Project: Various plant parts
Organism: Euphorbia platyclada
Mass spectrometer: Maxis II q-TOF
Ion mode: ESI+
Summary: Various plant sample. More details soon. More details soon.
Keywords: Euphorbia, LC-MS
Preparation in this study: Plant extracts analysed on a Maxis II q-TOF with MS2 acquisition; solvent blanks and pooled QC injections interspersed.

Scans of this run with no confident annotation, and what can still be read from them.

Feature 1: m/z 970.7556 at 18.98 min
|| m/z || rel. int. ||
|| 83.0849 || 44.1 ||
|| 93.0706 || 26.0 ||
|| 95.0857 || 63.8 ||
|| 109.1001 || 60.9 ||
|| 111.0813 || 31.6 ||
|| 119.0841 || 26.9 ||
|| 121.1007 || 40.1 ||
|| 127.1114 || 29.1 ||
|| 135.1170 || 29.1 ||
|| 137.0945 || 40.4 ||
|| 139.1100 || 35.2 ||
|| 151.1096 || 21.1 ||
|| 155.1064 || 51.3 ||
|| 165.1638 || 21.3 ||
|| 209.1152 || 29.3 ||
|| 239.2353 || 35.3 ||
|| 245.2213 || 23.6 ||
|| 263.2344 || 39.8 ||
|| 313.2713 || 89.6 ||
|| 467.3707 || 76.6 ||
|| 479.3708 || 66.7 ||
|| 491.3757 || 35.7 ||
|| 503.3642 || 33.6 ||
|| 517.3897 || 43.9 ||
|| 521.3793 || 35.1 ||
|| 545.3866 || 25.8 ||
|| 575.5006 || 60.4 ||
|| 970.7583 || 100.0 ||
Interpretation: Fragments with one fitting formula: 93.0706 C7H9+, 83.0849 C6H11+. Formula: undetermined. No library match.

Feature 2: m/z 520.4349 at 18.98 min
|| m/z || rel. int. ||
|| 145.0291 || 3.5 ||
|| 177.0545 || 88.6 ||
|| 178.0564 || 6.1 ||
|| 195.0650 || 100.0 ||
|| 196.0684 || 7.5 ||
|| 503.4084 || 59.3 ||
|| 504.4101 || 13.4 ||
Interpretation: [M+NH4]+ of C32H54O4; a weak lead is Docosyl trans-ferulate, CCCCCCCCCCCCCCCCCCCCCCOC(=O)C=Cc1ccc(O)c(OC)c1 or something close to it. Estimated probability 0.65.
Peak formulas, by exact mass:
m/z 503.4084 C32H55O4+ (NH3 lost)
m/z 195.0650 C10H11O4+
m/z 177.0545 C10H9O3+
Possible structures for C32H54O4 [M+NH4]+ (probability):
Docosyl trans-ferulate, CCCCCCCCCCCCCCCCCCCCCCOC(=O)C=Cc1ccc(O)c(OC)c1 0.65
other 0.35

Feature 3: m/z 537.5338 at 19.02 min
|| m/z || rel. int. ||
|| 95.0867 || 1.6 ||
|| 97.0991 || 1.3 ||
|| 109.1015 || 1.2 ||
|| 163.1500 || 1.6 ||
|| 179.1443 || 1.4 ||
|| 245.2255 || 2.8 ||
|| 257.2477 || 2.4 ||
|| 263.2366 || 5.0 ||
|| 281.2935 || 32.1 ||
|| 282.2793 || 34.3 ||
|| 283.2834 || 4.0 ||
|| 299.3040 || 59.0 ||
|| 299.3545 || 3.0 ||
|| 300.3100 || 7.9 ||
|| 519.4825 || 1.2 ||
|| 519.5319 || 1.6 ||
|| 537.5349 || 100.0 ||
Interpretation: [M+H]+ of C34H68N2O2; a weak lead is N-[2-(hexadecanoylamino)ethyl]hexadecanamide, CCCCCCCCCCCCCCCC(=O)NCCNC(=O)CCCCCCCCCCCCCCC or something close to it. Likely class: Fatty Acyls. Estimated probability 0.64.
Peak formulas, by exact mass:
m/z 537.5349 C34H69N2O2+ precursor
m/z 299.3040 C18H39N2O+
m/z 282.2793 C18H36NO+
m/z 281.2935 C18H37N2+
m/z 263.2366 C18H31O+
m/z 257.2477 C16H33O2+
m/z 245.2255 C18H29+
Possible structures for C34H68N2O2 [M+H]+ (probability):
N-[2-(hexadecanoylamino)ethyl]hexadecanamide, CCCCCCCCCCCCCCCC(=O)NCCNC(=O)CCCCCCCCCCCCCCC 0.64
other 0.36

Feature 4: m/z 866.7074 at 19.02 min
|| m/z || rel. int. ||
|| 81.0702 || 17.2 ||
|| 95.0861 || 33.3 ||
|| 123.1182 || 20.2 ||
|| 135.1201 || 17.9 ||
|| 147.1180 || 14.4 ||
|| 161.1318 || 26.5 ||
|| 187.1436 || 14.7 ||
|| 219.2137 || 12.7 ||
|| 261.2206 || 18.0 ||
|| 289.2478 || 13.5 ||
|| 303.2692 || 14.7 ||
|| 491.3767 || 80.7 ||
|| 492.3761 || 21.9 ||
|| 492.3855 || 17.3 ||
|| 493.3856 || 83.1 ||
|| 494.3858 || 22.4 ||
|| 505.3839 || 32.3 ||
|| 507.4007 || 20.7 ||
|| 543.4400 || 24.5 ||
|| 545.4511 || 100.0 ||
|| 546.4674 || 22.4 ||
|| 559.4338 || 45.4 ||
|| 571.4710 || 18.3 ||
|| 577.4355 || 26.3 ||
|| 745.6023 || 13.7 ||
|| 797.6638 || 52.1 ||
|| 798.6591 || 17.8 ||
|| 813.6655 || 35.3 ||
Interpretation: Fragments with one fitting formula: 123.1182 C9H15+, 95.0861 C7H11+, 81.0702 C6H9+. Formula: undetermined. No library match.

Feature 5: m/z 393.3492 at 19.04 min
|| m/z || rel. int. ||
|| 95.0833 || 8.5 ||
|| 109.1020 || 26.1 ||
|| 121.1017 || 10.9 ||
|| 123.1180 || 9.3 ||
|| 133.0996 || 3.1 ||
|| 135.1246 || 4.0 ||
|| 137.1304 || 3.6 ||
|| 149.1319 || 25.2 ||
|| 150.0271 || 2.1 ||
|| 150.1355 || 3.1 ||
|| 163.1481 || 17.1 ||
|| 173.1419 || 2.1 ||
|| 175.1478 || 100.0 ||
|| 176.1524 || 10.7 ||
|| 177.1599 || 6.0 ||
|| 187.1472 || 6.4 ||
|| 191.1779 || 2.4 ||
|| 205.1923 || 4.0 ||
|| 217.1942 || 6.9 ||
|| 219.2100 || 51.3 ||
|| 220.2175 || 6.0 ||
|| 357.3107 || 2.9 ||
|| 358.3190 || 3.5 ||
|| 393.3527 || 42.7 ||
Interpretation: Tentative composition C29H45+. A better scan would help confirm this. Estimated probability 0.72.
Peak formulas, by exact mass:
m/z 393.3527 C29H45+ precursor
m/z 219.2100 C16H27+ (C13H18 lost)
m/z 187.1472 C14H19+
m/z 175.1478 C13H19+
m/z 163.1481 C12H19+
m/z 123.1180 C9H15+
m/z 109.1020 C8H13+

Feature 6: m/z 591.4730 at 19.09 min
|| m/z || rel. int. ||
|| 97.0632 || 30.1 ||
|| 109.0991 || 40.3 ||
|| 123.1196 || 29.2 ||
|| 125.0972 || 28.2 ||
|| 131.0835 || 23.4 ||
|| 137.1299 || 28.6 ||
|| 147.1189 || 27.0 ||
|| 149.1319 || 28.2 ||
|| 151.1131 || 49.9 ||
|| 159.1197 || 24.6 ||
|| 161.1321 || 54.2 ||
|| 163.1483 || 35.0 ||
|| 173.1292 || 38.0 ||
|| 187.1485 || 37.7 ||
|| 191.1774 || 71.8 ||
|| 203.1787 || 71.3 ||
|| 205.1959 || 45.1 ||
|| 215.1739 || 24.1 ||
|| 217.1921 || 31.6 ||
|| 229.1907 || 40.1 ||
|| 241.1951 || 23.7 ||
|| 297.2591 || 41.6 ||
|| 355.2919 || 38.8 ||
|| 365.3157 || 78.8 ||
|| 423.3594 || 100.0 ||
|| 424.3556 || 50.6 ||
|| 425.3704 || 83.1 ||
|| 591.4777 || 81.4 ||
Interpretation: Tentative composition C40H63O3+. A better scan would help confirm this. Estimated probability 0.76.
Peak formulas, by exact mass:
m/z 591.4777 C40H63O3+ precursor
m/z 423.3594 C30H47O+ (C10H16O2 lost)
m/z 365.3157 C27H41+
m/z 297.2591 C22H33+
m/z 241.1951 C18H25+
m/z 187.1485 C14H19+
m/z 163.1483 C12H19+
m/z 151.1131 C10H15O+
m/z 131.0835 C10H11+
m/z 125.0972 C8H13O+
m/z 109.0991 C8H13+
m/z 97.0632 C6H9O+

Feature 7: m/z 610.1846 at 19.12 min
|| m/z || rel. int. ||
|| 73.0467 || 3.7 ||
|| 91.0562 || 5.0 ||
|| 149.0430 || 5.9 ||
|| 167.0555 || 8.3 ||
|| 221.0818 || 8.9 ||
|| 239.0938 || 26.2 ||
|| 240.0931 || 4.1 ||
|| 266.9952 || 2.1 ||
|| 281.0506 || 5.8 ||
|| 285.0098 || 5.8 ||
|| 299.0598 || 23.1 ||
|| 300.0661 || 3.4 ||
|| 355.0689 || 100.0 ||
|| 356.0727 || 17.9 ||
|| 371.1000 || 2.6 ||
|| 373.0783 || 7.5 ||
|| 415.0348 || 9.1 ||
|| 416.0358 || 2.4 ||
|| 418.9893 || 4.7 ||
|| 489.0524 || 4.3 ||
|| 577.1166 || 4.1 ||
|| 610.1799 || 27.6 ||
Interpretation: Reads as siloxane background ion. Estimated probability 0.95.

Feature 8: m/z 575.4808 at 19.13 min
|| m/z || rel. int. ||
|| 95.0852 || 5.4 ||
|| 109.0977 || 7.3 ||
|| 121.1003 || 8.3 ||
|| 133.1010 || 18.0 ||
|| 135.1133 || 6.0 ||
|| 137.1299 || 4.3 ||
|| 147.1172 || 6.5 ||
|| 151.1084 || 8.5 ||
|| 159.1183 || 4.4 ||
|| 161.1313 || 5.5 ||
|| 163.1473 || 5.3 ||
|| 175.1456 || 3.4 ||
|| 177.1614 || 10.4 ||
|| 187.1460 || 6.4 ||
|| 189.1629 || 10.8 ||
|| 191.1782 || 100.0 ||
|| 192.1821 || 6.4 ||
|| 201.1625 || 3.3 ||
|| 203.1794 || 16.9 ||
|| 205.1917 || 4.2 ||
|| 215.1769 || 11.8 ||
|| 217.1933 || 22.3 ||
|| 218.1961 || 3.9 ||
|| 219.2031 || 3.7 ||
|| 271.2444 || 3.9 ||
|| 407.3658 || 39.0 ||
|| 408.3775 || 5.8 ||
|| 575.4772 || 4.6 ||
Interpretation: Tentative composition C40H63O2+. Estimated probability 0.76.
Peak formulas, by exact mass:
m/z 575.4772 C40H63O2+ precursor
m/z 407.3658 C30H47+ (C10H16O2 lost)
m/z 215.1769 C16H23+
m/z 187.1460 C14H19+
m/z 163.1473 C12H19+
m/z 159.1183 C12H15+
m/z 147.1172 C11H15+
m/z 95.0852 C7H11+

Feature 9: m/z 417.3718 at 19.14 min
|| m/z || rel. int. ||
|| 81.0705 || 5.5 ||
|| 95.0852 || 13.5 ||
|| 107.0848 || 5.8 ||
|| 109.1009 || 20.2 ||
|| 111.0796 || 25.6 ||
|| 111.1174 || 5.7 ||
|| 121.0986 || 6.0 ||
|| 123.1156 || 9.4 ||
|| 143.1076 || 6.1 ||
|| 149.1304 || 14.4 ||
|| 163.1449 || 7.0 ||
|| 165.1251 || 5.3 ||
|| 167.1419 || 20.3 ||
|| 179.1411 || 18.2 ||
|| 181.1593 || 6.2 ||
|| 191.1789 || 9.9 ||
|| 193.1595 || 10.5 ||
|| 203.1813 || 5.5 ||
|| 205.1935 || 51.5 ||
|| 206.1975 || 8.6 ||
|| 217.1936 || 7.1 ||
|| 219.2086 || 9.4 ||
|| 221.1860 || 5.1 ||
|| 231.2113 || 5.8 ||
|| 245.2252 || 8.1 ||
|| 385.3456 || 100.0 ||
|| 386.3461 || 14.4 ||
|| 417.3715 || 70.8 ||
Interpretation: Likely formula C28H48O2 ([M+H]+, ion C28H49O2+). Estimated probability 0.80.
Peak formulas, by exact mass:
m/z 417.3715 C28H49O2+ precursor
m/z 385.3456 C27H45O+ (CH4O lost)
m/z 245.2252 C18H29+ (C10H20O2 lost)
m/z 231.2113 C17H27+ (C11H22O2 lost)
m/z 219.2086 C16H27+ (C12H22O2 lost)
m/z 193.1595 C13H21O+
m/z 181.1593 C12H21O+
m/z 179.1411 C12H19O+
m/z 167.1419 C11H19O+
m/z 165.1251 C11H17O+
m/z 143.1076 C8H15O2+
m/z 123.1156 C9H15+
m/z 111.1174 C8H15+
m/z 111.0796 C7H11O+
m/z 109.1009 C8H13+
m/z 107.0848 C8H11+
m/z 95.0852 C7H11+
m/z 81.0705 C6H9+

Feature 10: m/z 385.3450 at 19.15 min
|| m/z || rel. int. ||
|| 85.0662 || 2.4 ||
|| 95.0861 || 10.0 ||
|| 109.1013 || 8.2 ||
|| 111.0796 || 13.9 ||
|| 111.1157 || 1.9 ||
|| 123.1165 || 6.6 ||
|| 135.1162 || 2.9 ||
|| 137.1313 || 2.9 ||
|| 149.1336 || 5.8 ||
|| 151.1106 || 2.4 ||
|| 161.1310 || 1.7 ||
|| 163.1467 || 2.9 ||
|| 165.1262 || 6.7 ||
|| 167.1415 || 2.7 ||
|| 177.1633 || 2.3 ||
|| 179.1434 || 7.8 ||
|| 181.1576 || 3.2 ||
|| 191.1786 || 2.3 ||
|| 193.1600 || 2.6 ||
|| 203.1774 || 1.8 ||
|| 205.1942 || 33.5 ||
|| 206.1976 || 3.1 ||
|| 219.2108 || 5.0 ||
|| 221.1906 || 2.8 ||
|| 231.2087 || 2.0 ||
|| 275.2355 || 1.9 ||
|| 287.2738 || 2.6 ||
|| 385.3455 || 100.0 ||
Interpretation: Likely formula C27H44O ([M+H]+, ion C27H45O+). Estimated probability 0.71.
Peak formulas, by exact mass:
m/z 385.3455 C27H45O+ precursor
m/z 287.2738 C21H35+ (C6H10O lost)
m/z 275.2355 C19H31O+ (C8H14 lost)
m/z 231.2087 C17H27+ (C10H18O lost)
m/z 221.1906 C15H25O+ (C12H20 lost)
m/z 219.2108 C16H27+ (C11H18O lost)
m/z 193.1600 C13H21O+ (C14H24 lost)
m/z 181.1576 C12H21O+
m/z 179.1434 C12H19O+
m/z 167.1415 C11H19O+
m/z 165.1262 C11H17O+
m/z 163.1467 C12H19+
m/z 151.1106 C10H15O+
m/z 135.1162 C10H15+
m/z 123.1165 C9H15+
m/z 111.1157 C8H15+
m/z 111.0796 C7H11O+
m/z 109.1013 C8H13+
m/z 95.0861 C7H11+
m/z 85.0662 C5H9O+

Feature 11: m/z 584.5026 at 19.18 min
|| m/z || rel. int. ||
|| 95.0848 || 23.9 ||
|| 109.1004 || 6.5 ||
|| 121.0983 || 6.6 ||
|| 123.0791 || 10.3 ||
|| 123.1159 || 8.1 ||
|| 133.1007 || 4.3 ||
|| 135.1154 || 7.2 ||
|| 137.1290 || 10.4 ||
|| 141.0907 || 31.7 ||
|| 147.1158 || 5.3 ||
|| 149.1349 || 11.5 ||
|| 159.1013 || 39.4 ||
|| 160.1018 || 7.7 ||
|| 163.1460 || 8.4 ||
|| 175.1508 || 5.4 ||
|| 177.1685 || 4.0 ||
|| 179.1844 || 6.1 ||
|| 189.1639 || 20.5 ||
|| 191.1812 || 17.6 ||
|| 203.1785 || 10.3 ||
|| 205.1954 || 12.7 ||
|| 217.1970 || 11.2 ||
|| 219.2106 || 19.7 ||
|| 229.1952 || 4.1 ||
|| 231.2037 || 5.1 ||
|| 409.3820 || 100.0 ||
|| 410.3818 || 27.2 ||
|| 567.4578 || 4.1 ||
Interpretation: Tentative composition C38H66NO3+. Likely class: Prenol lipids. Estimated probability 0.89.
Peak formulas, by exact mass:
m/z 410.3818 C29H48N+ (C9H18O3 lost)
m/z 409.3820 C30H49+ (C8H17NO3 lost)
m/z 229.1952 C17H25+
m/z 219.2106 C16H27+
m/z 163.1460 C12H19+
m/z 159.1013 C8H15O3+
m/z 147.1158 C11H15+
m/z 141.0907 C8H13O2+
m/z 135.1154 C10H15+
m/z 123.1159 C9H15+
m/z 123.0791 C8H11O+
m/z 109.1004 C8H13+
m/z 95.0848 C7H11+

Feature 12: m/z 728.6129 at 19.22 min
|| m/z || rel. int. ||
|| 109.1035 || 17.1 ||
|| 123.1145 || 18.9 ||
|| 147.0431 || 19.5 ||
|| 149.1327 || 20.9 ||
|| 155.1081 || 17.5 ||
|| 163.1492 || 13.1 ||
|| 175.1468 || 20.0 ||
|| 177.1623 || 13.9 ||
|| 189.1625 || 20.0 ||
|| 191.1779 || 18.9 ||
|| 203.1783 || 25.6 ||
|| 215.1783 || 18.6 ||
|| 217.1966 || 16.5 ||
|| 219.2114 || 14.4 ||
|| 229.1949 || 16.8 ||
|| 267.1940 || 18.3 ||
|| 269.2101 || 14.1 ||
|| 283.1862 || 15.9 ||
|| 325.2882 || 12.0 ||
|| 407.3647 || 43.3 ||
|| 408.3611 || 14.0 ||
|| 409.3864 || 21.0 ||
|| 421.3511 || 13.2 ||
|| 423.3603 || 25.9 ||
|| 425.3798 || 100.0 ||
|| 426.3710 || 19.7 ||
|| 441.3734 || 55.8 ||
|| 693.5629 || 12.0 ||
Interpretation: Tentative composition C46H82NO5+. Estimated probability 0.72.
Peak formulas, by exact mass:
m/z 441.3734 C30H49O2+
m/z 426.3710 C29H48NO+
m/z 425.3798 C30H49O+
m/z 423.3603 C30H47O+
m/z 409.3864 C30H49+
m/z 408.3611 C29H46N+
m/z 407.3647 C30H47+
m/z 325.2882 C24H37+
m/z 269.2101 C16H29O3+
m/z 267.1940 C16H27O3+
m/z 229.1949 C17H25+
m/z 219.2114 C16H27+
m/z 215.1783 C16H23+
m/z 175.1468 C13H19+
m/z 163.1492 C12H19+
m/z 155.1081 C9H15O2+
m/z 147.0431 C9H7O2+

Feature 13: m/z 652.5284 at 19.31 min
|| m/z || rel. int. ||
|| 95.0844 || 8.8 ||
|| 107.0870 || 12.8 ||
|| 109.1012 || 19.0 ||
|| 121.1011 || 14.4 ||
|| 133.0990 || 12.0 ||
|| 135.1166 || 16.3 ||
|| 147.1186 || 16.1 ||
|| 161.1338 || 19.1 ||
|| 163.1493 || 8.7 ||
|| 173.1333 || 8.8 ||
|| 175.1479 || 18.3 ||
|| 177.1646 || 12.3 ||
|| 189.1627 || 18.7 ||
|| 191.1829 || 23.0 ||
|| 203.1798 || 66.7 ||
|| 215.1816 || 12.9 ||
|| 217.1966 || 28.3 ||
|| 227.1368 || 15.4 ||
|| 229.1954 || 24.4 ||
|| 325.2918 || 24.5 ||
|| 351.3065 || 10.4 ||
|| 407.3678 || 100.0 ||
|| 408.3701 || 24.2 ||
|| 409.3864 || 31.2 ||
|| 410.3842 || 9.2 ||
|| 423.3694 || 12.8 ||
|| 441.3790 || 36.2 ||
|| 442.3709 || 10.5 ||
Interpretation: Tentative composition C42H70NO4+. Estimated probability 0.84.
Peak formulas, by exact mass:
m/z 442.3709 C29H48NO2+
m/z 409.3864 C30H49+
m/z 407.3678 C30H47+
m/z 351.3065 C26H39+
m/z 325.2918 C24H37+
m/z 229.1954 C17H25+
m/z 215.1816 C16H23+
m/z 175.1479 C13H19+
m/z 173.1333 C13H17+
m/z 163.1493 C12H19+
m/z 135.1166 C10H15+
m/z 109.1012 C8H13+
m/z 107.0870 C8H11+
m/z 95.0844 C7H11+

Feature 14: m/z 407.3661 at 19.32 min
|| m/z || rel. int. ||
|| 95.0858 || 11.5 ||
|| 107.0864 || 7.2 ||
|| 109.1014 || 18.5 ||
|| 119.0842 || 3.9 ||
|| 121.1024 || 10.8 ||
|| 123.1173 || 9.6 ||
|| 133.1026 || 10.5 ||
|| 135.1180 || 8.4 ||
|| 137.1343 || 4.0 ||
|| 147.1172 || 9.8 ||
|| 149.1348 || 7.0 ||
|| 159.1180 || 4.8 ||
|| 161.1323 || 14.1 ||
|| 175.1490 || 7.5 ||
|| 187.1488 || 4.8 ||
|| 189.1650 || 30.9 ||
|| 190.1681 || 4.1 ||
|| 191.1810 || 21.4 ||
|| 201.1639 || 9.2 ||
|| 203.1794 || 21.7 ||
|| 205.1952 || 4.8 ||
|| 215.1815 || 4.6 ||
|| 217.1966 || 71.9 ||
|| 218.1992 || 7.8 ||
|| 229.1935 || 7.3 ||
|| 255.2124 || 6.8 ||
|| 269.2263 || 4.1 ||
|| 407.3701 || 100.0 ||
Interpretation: Likely formula C30H50O2 ([M+H-2H2O]+, ion C30H47+). Estimated probability 0.78.
Peak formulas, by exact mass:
m/z 407.3701 C30H47+ precursor
m/z 269.2263 C20H29+ (C10H18 lost)
m/z 255.2124 C19H27+ (C11H20 lost)
m/z 229.1935 C17H25+ (C13H22 lost)
m/z 215.1815 C16H23+ (C14H24 lost)
m/z 201.1639 C15H21+
m/z 187.1488 C14H19+
m/z 175.1490 C13H19+
m/z 159.1180 C12H15+
m/z 147.1172 C11H15+
m/z 135.1180 C10H15+
m/z 123.1173 C9H15+
m/z 119.0842 C9H11+
m/z 109.1014 C8H13+
m/z 107.0864 C8H11+
m/z 95.0858 C7H11+

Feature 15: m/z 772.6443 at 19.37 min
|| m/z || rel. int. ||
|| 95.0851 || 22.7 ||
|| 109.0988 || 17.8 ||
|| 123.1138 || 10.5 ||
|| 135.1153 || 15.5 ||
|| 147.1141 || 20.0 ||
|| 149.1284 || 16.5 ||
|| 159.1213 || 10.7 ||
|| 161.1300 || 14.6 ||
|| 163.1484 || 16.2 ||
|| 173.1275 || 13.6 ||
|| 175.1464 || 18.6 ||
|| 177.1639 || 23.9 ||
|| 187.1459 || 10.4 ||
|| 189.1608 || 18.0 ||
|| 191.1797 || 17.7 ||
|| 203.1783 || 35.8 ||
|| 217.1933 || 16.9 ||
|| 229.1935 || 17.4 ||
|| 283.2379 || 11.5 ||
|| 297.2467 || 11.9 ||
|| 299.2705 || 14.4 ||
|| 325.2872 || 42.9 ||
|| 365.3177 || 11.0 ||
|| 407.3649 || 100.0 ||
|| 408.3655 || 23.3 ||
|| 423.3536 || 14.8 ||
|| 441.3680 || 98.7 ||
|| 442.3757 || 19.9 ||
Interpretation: Tentative composition C48H86NO6+. A better scan would help confirm this. Estimated probability 0.55.
Peak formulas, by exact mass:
m/z 441.3680 C30H49O2+
m/z 407.3649 C30H47+
m/z 365.3177 C27H41+
m/z 325.2872 C24H37+
m/z 299.2705 C22H35+
m/z 229.1935 C17H25+
m/z 187.1459 C14H19+
m/z 175.1464 C13H19+
m/z 163.1484 C12H19+
m/z 135.1153 C10H15+
m/z 95.0851 C7H11+

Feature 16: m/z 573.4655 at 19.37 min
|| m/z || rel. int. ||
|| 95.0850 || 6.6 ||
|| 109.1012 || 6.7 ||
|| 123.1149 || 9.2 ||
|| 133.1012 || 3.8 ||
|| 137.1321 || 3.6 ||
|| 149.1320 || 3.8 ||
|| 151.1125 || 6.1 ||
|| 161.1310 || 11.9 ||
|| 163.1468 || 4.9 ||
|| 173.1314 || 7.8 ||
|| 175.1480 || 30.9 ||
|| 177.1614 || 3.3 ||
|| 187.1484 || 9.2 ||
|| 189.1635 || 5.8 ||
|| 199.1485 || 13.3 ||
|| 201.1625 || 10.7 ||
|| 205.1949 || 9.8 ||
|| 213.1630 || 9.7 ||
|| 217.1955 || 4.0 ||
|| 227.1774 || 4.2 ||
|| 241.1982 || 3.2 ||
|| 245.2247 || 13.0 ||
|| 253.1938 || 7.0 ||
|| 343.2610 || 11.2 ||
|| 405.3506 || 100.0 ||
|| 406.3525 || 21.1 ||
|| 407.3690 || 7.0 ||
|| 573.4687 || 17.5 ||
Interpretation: Candidate ion formulas, none certain: C40H61O2+ 0.51. Under C40H61O2+: assigned ions: 407.3690 C30H47+, 405.3506 C30H45+, 343.2610 C23H35O2+, 253.1938 C19H25+, 245.2247 C18H29+, 227.1774 C17H23+, 213.1630 C16H21+, 201.1625 C15H21+, 199.1485 C15H19+, 187.1484 C14H19+, 175.1480 C13H19+, 173.1314 C13H17+, 163.1468 C12H19+, 151.1125 C10H15O+, 123.1149 C9H15+, 109.1012 C8H13+, 95.0850 C7H11+. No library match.

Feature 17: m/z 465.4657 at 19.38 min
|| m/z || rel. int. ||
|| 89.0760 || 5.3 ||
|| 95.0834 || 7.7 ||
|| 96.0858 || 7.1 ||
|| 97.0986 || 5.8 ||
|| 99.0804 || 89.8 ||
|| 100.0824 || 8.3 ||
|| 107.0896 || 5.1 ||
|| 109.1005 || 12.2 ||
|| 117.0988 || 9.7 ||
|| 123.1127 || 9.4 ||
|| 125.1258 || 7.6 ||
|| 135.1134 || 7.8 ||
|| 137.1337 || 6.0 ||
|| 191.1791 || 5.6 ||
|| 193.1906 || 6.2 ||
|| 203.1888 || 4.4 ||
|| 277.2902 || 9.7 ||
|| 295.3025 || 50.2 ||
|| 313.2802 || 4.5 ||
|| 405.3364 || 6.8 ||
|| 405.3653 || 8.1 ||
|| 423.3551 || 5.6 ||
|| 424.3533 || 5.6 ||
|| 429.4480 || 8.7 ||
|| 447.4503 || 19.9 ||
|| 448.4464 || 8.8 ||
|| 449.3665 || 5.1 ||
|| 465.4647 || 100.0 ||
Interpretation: Tentative composition C31H61O2+. Estimated probability 0.57.
Peak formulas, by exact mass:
m/z 465.4647 C31H61O2+ precursor
m/z 447.4503 C31H59O+ (H2O lost)
m/z 429.4480 C31H57+ (2 H2O lost)
m/z 277.2902 C20H37+ (C11H24O2 lost)
m/z 109.1005 C8H13+
m/z 99.0804 C6H11O+
m/z 95.0834 C7H11+

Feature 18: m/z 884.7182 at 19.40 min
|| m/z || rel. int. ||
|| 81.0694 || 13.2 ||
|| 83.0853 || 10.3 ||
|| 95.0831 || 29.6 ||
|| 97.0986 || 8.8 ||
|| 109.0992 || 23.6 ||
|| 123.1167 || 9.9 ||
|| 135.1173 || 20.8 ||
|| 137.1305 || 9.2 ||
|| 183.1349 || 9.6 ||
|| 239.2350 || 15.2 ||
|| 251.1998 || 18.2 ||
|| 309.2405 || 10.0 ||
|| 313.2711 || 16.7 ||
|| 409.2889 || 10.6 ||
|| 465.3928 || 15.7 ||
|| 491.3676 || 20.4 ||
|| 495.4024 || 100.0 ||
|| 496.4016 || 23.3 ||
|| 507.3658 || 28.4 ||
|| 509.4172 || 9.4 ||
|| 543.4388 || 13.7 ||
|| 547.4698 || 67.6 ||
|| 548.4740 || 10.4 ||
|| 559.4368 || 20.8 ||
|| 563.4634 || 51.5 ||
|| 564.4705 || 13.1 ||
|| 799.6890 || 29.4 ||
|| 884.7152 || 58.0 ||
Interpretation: Fragments with one fitting formula: 135.1173 C10H15+, 83.0853 C6H11+. Formula: undetermined. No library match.

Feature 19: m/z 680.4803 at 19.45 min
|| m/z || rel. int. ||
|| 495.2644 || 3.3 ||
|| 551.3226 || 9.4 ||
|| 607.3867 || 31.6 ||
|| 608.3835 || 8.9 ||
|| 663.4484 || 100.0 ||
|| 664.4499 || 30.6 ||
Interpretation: Likely Tris(2,4-di-tert-butylphenyl)phosphate, CC(C)(C)c1ccc(OP(=O)(Oc2ccc(C(C)(C)C)cc2C(C)(C)C)Oc2ccc(C(C)(C)C)cc2C(C)(C)C)c(C(C)(C)C)c1 (C42H63O4P, [M+NH4]+). A better scan would help confirm this. Estimated probability 0.70.
Peak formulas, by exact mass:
m/z 663.4484 C42H64O4P+ (NH3 lost)
m/z 608.3835 C37H55NO4P+ (C5H12 lost)
m/z 607.3867 C38H56O4P+ (C4H11N lost)
m/z 551.3226 C34H48O4P+ (C8H19N lost)
Possible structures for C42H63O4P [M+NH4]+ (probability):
Tris(2,4-di-tert-butylphenyl)phosphate, CC(C)(C)c1ccc(OP(=O)(Oc2ccc(C(C)(C)C)cc2C(C)(C)C)Oc2ccc(C(C)(C)C)cc2C(C)(C)C)c(C(C)(C)C)c1 0.70
other 0.30
